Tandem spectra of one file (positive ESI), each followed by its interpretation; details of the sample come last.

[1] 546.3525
57.0704  10 "C4H9+"; 60.0583  4; 71.0858  8 "C5H11+"; 86.0967  59 "C5H12N+"; 104.1070  34 "C5H14NO+"; 146.9820  100 "C2H5NaO4P+"; 184.0738  7; 235.1119  4; 341.3064  32 "C21H41O3+"; 487.2830  32; 546.3545  9 "precursor"
Call: Likely formula C26H54NO7P ([M+Na]+, ion C26H54NNaO7P+). Likely class: Glycerophospholipids. Estimated probability 0.97. Retention 6.7 min.

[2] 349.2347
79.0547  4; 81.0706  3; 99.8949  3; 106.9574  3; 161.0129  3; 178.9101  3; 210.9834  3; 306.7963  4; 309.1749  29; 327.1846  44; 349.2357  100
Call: Ion formula C19H34NaO4+; adduct and structure open. This ion alone may not settle the call. Retention 6.7 min.

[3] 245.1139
57.0705  23 "C4H9+"; 59.9908  15 "CH2NS+"; 67.0547  2 "C5H7+"; 76.0232  1; 81.0701  4 "C6H9+"; 84.9601  2; 94.9212  2; 95.0860  2 "C7H11+"; 105.0701  2 "C8H9+"; 107.0855  2 "C8H11+"; 116.0529  40 "C5H10NS+"; 121.1010  3 "C9H13+"; 123.1175  3 "C9H15+"; 132.9889  4 "C3H5N2S2+"; 133.1013  8 "C10H13+"; 147.1170  8 "C11H15+"; 161.1329  4; 172.1155  24 "C9H18NS+"; 175.1486  3; 188.9235  2; 189.0503  7; 204.0879  17 "C9H18NS2+"; 245.1147  100 "precursor"
Call: Ion formula probably C11H21N2S2+. Estimated probability 0.84. Retention 6.7 min.

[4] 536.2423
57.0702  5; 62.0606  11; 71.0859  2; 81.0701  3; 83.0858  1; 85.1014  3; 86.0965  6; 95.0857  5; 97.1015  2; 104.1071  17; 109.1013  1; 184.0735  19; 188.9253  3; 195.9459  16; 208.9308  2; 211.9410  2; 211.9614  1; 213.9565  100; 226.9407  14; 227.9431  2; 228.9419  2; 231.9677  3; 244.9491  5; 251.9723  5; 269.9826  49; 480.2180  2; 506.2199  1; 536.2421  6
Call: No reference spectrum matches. No confident formula. Low-mass fragments fit 104.1071 C5H14NO+, 86.0965 C5H12N+, 62.0606 C2H8NO+, 57.0702 C4H9+. Commonly read as 104.1071 (choline), though other structures fit. Retention 6.8 min.

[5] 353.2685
67.0546  55 "C5H7+"; 69.0702  10 "C5H9+"; 79.0544  18 "C6H7+"; 81.0701  78 "C6H9+"; 91.0544  10 "C7H7+"; 93.0700  39 "C7H9+"; 95.0856  71 "C7H11+"; 105.0700  12 "C8H9+"; 107.0856  37 "C8H11+"; 109.1013  50 "C8H13+"; 119.0856  14 "C9H11+"; 121.1013  38 "C9H13+"; 123.1169  32 "C9H15+"; 131.0857  20 "C10H11+"; 133.1012  17 "C10H13+"; 135.1169  39 "C10H15+"; 137.1327  12 "C10H17+"; 145.1014  20 "C11H13+"; 147.1170  15 "C11H15+"; 149.1327  28 "C11H17+"; 159.1170  22 "C12H15+"; 161.1327  14 "C12H17+"; 163.1484  18 "C12H19+"; 173.1326  27 "C13H17+"; 187.1483  14 "C14H19+"; 243.2110  26 "C18H27+"; 261.2214  100 "C18H29O+"; 353.2690  22 "precursor"
Call: A weak lead: MG 18:3, C21H36O4, [M+H]+. Estimated probability 0.57. Retention 6.9 min.

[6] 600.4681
51.9132  4; 57.0704  8 "C4H9+"; 71.0858  6 "C5H11+"; 72.0809  5; 86.0967  8; 89.0598  100 "C4H9O2+"; 95.0857  6 "C7H11+"; 98.9843  5; 133.0864  77 "C6H13O3+"; 155.0107  22; 177.1125  21 "C8H17O4+"; 184.0740  28 "C9H12O4+•"; 194.7768  5; 215.2331  5; 341.3057  62; 415.2529  10 "C18H39O10+"; 456.1394  5; 542.1932  6
Call: [M+NH4]+ of C30H62O10; probably Polidocanol, CCCCCCCCCCCCOCCOCCOCCOCCOCCOCCOCCOCCOCCO or a near isomer. Likely class: Organooxygen compounds. Estimated probability 0.72. Retention 7.0 min.
Possible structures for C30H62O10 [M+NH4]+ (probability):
  Polidocanol, CCCCCCCCCCCCOCCOCCOCCOCCOCCOCCOCCOCCOCCO: 72%
  CCCCCCCCCCCCC(O)COCCOCCOCCOCCOCCOCCOCCOCCO: 3%
  other: 25%

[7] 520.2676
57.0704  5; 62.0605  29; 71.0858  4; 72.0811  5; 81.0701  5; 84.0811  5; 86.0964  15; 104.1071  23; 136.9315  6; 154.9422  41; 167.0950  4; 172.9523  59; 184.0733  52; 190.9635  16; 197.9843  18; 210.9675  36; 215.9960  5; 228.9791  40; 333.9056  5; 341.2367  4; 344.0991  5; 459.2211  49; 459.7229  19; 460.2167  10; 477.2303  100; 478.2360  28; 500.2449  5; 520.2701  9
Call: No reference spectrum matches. No confident formula. Low-mass fragments fit 104.1071 C5H14NO+, 86.0964 C5H12N+, 72.0811 C4H10N+, 62.0605 C2H8NO+, 57.0704 C4H9+. Commonly read as 104.1071 (choline), though other structures fit. Retention 6.8 min.

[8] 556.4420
57.0705  1; 71.0856  2; 87.0442  2; 89.0244  2; 89.0599  100 "C4H9O2+"; 133.0860  63 "C6H13O3+"; 134.0892  2; 177.1127  17 "C8H17O4+"; 195.2515  1; 239.1492  2; 327.2009  3; 356.3012  2; 371.2278  17 "C16H35O9+"; 394.8837  2; 494.7010  2
Call: [M+NH4]+ of C28H58O9; probably Octaethylene glycol monododecyl ether, CCCCCCCCCCCCOCCOCCOCCOCCOCCOCCOCCOCCO or a near isomer. Likely class: Organooxygen compounds. Estimated probability 0.74. Retention 7.0 min.
Possible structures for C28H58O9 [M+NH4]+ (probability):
  Octaethylene glycol monododecyl ether, CCCCCCCCCCCCOCCOCCOCCOCCOCCOCCOCCOCCO: 74%
  other: 26%

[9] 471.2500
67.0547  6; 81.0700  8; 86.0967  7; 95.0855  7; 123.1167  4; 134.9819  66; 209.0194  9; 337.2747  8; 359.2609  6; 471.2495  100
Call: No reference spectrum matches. No confident formula. Low-mass fragments fit 123.1167 C9H15+, 95.0855 C7H11+, 86.0967 C5H12N+, 81.0700 C6H9+, 67.0547 C5H7+. Retention 6.8 min.

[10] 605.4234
50.0683  7; 70.0656  13 "C4H8N+"; 72.0811  10 "C4H10N+"; 86.0967  13 "C5H12N+"; 110.0711  8 "C5H8N3+"; 224.1740  8 "C10H23N3NaO+"; 258.0579  7; 264.2686  7 "C18H34N+"; 270.3040  6; 474.3373  8 "C25H47N4NaOS+•"; 477.2311  10; 510.2200  7; 595.0284  9; 605.4245  100 "precursor"
Call: Ion formula probably C35H58N4NaOS+. A better scan would help confirm this. Estimated probability 0.69. Retention 7.0 min.

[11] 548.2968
67.0546  14 "C5H7+"; 79.0545  11 "C6H7+"; 81.0702  16 "C6H9+"; 86.0966  12 "C5H12N+"; 93.0701  16 "C7H9+"; 95.0857  18 "C7H11+"; 104.1071  64 "C5H14NO+"; 105.1104  17; 107.0857  10 "C8H11+"; 112.0282  10; 120.9662  21; 121.1013  15 "C9H13+"; 131.0016  29; 146.9820  11 "C2H5NaO4P+"; 149.0124  92; 167.0229  19; 195.0031  11 "C3H9NaO6P+"; 196.1116  100 "C14H14N+"; 207.9985  29 "C3H8NNaO6P+"; 242.1353  17; 317.1790  32; 341.3055  37 "C21H41O3+"; 372.2427  73; 372.7440  30; 443.2532  19 "C21H41NaO6P+"; 461.2643  48 "C21H43NaO7P+"; 488.2837  16; 548.2947  13 "precursor"
Call: A weak lead: LPS 18:0, C24H48NO9P, [M+Na]+. A better scan would help confirm this. Estimated probability 0.52. Retention 6.9 min.

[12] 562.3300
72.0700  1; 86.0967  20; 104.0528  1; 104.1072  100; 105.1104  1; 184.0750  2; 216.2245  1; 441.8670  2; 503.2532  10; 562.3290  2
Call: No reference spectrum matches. Candidate ion formulas, none certain: C30H48N3O5S+, score 0.36. Low-mass fragments fit 104.1072 C5H14NO+, 86.0967 C5H12N+. Commonly read as 104.1072 (choline), though other structures fit. Retention 6.9 min.

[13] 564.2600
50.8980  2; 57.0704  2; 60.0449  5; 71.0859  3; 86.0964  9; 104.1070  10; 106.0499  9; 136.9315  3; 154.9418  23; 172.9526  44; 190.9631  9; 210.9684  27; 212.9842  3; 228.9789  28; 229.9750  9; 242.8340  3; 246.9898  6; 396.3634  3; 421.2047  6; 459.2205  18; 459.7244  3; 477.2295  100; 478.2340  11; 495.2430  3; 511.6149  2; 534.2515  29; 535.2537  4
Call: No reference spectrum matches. No confident formula. Precursor loses CH2O to 534.2515. Low-mass fragments fit 106.0499 C3H8NO3+, 104.1070 C5H14NO+, 86.0964 C5H12N+. Retention 6.9 min.

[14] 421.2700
55.0546  4; 57.0704  25 "C4H9+"; 67.0546  4; 69.0703  5 "C5H9+"; 71.0859  19 "C5H11+"; 81.0703  13 "C6H9+"; 82.9227  3; 83.0857  3; 85.1015  12 "C6H13+"; 89.0599  11; 95.0858  13 "C7H11+"; 97.1015  3; 98.9842  27 "H4O4P+"; 109.1014  12 "C8H13+"; 123.1165  4 "C9H15+"; 155.0105  100 "C3H8O5P+"; 277.0950  4; 365.1909  3
Call: Ion formula probably C21H42O6P+. Likely class: Glycerophospholipids. Estimated probability 0.74. Retention 6.8 min.
Possible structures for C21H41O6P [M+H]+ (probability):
  CPA(18:0/0:0), CCCCCCCCCCCCCCCCCC(=O)OCC1COP(=O)(O)O1: 41%
  other: 59%

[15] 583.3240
55.0547  2; 57.0340  3; 57.0705  18 "C4H9+"; 67.0546  4; 69.0703  4; 71.0859  17 "C5H11+"; 81.0338  4; 81.0701  9 "C6H9+"; 83.0858  7 "C6H11+"; 85.1014  9 "C6H13+"; 86.0968  1; 95.0858  15 "C7H11+"; 97.1013  8 "C7H13+"; 98.9843  28 "H4O4P+"; 99.0444  1; 109.0286  5 "C6H5O2+"; 109.1015  7 "C8H13+"; 111.1171  3; 123.1170  4; 137.1328  1; 155.0107  100 "C3H8O5P+"; 267.2680  5 "C18H35O+"; 285.9632  3; 317.0639  4 "C9H18O10P+"; 341.3058  50 "C21H41O3+"; 342.3080  5; 421.2712  1; 447.3485  1
Call: Probably LPI 18:0, C27H53O12P, as [M+H-H2O]+. Estimated probability 0.84. Retention 7.0 min.

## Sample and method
Source: Mus musculus
Acquired on: Q Exactive
Sample: extract: methanol-water (1:1); material: ileum; method: reverse phase C18, positive ESI, Q Exactive
Project: ABX 3D Mouse Plates 1-16
